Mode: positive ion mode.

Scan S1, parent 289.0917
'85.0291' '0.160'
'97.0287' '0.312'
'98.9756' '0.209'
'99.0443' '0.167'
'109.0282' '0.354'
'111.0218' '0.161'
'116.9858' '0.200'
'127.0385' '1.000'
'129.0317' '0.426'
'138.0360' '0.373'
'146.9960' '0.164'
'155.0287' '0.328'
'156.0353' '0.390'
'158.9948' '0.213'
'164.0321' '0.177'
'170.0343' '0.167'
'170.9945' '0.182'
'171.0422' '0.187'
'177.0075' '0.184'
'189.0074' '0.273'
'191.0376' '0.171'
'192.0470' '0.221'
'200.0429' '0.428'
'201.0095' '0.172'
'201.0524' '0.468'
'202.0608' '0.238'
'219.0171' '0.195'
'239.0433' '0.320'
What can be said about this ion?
The ion is C12H17O8+. This scan alone may not settle the call. Much of the strong signal is not assigned to this ion. RT = 21 s

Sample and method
Source given for the study: food metagenome
Acquired on: maXis
Sample metadata: material: supernatant from fermenting juice; extract: methanol; strain: apple variety Fuji; method: C18 reverse phase, positive ESI, maXis Impact HD; latitude and longitude as deposited: 33.07 N, 116.59 W; time: day 2 of fermentation
Study: GFOP - Food - Plate1-26;28
